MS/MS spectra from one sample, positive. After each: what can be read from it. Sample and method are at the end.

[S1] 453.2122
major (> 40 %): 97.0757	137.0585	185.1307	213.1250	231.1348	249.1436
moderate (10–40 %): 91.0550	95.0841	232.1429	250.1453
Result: Best ion formula, uncertain: C23H33O9+. This ion alone may not settle the call. Some main peaks are unassigned, so the spectrum may be mixed. Retention time: 1296 s.

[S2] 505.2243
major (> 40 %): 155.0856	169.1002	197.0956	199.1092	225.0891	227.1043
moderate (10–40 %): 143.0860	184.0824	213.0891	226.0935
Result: Small ions: 169.1002 C13H13+, 155.0856 C12H11+, 143.0860 C11H11+. No formula scored well. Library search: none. Retention time: 1301 s.

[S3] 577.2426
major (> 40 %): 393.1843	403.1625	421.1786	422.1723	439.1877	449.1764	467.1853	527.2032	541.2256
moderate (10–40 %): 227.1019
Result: No formula scored well. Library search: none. Retention time: 1279 s.

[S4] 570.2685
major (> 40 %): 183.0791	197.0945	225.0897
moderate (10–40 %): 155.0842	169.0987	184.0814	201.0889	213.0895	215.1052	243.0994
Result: Best ion formula, uncertain: C31H40NO9+. Confidence 0.78. Retention time: 1253 s.

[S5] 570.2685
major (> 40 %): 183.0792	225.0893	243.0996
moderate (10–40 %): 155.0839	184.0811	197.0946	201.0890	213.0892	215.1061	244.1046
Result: Best ion formula, uncertain: C31H40NO9+. Confidence 0.78. Retention time: 1252 s.

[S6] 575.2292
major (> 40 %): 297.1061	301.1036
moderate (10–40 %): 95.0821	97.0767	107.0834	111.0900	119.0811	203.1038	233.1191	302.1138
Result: Small ions: 97.0767 C5H9N2+. No formula scored well. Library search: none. Retention time: 1255 s.

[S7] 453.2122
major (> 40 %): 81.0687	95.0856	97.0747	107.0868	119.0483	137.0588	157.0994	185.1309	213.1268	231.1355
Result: Best ion formula, uncertain: C23H33O9+. This ion alone may not settle the call. Retention time: 1293 s.

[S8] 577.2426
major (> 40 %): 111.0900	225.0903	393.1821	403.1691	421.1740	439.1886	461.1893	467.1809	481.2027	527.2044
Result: No formula scored well. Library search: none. Retention time: 1281 s.

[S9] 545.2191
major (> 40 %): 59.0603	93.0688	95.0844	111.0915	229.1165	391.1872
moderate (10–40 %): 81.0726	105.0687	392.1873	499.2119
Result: Losses from the precursor: CH2O2 to 499.2119. Small ions: 111.0915 C6H11N2+, 59.0603 C2H7N2+. No formula scored well. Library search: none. Retention time: 1277 s.

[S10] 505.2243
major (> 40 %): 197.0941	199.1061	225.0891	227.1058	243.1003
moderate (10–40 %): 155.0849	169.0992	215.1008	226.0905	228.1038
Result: Small ions: 155.0849 C12H11+. No formula scored well. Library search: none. Retention time: 1300 s.

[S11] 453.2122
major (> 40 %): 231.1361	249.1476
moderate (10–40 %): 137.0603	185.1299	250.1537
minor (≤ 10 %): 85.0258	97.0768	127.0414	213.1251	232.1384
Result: Best ion formula, uncertain: C23H33O9+. This ion alone may not settle the call. Confidence 0.81. Retention time: 1295 s.

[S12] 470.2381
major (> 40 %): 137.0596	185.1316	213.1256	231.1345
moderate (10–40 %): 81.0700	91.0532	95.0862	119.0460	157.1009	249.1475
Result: C23H36NO9+; most likely C23H32O9 as [M+NH4]+. No structure assigned. Likely class: Prenol lipids. Confidence 0.89. Retention time: 1294 s.

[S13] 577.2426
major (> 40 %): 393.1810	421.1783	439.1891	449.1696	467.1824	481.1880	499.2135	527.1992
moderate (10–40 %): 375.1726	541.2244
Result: Losses from the precursor: 2 H2O to 541.2244. No formula scored well. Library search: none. Retention time: 1283 s.

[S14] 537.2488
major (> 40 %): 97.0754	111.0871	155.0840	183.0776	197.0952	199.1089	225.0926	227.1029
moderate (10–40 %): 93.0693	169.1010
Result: Best ion formula, uncertain: C31H37O8+. This ion alone may not settle the call. Some main peaks are unassigned, so the spectrum may be mixed. Retention time: 1303 s.

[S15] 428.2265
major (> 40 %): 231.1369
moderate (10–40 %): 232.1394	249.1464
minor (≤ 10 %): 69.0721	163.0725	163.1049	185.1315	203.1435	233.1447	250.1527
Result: C21H34NO8+; most likely C21H30O8 as [M+NH4]+. No structure assigned. Confidence 0.81. Retention time: 1270 s.

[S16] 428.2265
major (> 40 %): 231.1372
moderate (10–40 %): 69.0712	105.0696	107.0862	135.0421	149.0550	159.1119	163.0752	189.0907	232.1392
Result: Best ion formula, uncertain: C21H34NO8+. Confidence 0.60. Retention time: 1270 s.
Possible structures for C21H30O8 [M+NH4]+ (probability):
  Hymenolane, CC(=O)OC1C(OC(C)=O)C2C(C)CC3OC(=O)C(C)C3CC2(C)C1OC(C)=O 38%
  none of these 62%

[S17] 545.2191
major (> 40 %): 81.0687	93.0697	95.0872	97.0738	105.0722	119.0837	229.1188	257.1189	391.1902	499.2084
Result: Small ions: 93.0697 C7H9+. No formula scored well. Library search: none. Retention time: 1279 s.

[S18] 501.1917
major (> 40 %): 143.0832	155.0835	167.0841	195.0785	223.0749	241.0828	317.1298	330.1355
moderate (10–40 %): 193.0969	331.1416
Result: No formula scored well. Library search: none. Retention time: 1305 s.

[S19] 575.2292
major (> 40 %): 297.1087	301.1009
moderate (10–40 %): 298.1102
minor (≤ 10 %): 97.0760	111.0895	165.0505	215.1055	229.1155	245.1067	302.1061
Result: No formula scored well. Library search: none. Retention time: 1254 s.

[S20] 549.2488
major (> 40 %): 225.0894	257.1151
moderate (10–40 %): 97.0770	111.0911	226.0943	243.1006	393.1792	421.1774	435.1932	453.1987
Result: Small ions: 111.0911 C6H11N2+. No formula scored well. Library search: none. Retention time: 1301 s.

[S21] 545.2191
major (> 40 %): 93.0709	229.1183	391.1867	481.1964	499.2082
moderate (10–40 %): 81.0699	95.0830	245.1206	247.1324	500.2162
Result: Small ions: 81.0699 C6H9+. No formula scored well. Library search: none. Retention time: 1277 s.

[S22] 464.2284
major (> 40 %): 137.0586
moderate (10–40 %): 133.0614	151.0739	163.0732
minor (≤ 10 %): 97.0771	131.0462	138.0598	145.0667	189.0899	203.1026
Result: Likely COc1cc(CC(COC(C)=O)C(COC(C)=O)Cc2ccc(O)c(OC)c2)ccc1O (C24H30O8, [M+NH4]+). Confidence 0.72. Retention time: 1253 s.
Possible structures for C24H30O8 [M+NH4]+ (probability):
  COc1cc(CC(COC(C)=O)C(COC(C)=O)Cc2ccc(O)c(OC)c2)ccc1O 72%
  none of these 28%

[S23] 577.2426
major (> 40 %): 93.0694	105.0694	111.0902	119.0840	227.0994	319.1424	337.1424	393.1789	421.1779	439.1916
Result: Small ions: 105.0694 C8H9+, 93.0694 C7H9+. No formula scored well. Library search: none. Retention time: 1283 s.

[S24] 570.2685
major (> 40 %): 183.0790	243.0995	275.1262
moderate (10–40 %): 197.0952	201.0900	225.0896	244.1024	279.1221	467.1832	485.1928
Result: Best ion formula, uncertain: C31H40NO9+. Confidence 0.78. Retention time: 1256 s.

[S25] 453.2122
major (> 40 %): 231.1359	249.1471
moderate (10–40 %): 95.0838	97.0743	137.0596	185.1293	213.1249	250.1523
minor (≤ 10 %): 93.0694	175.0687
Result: Best ion formula, uncertain: C23H33O9+. This ion alone may not settle the call. Confidence 0.70. Retention time: 1292 s.

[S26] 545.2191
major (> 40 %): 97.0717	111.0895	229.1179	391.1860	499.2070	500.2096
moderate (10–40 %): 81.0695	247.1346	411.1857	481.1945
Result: Small ions: 81.0695 C6H9+. No formula scored well. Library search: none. Retention time: 1279 s.

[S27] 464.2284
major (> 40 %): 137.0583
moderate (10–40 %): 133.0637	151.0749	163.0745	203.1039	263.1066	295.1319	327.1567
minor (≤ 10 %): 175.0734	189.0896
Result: Likely COc1cc(CC(COC(C)=O)C(COC(C)=O)Cc2ccc(O)c(OC)c2)ccc1O (C24H30O8, [M+NH4]+). Confidence 0.72. Retention time: 1253 s.
Possible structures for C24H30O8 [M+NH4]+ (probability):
  COc1cc(CC(COC(C)=O)C(COC(C)=O)Cc2ccc(O)c(OC)c2)ccc1O 72%
  none of these 28%

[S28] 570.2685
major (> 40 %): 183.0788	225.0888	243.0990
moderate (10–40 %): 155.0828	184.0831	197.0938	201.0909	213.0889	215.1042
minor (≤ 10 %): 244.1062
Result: Best ion formula, uncertain: C31H40NO9+. Confidence 0.78. Retention time: 1256 s.

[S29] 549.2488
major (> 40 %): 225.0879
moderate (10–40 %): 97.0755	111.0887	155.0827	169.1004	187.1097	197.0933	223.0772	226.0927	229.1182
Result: Small ions: 169.1004 C13H13+, 97.0755 C5H9N2+. No formula scored well. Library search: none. Retention time: 1302 s.

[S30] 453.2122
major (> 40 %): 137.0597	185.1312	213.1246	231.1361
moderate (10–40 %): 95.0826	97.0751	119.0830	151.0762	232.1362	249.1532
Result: Best ion formula, uncertain: C23H33O9+. This ion alone may not settle the call. Confidence 0.63. Retention time: 1293 s.

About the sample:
Sample origin: Sarcandra hainanensis
Mass spectrometer: 6520B Q-TOF LC/MS
Study design: UPLC-MS/MS profiling of a Sarcandra hainanensis plant extract to discover lindenane sesquiterpenoids. Runs differ only by the precursor m/z range acquired; there is no comparison between experimental groups.
Preparation in this study: Plant extract analysed by UPLC-MS/MS on an Agilent 6520B Q-TOF in positive mode, with separate acquisitions for precursor ranges 200-400, 400-600 and 600-1000.
Material: plant extract
Data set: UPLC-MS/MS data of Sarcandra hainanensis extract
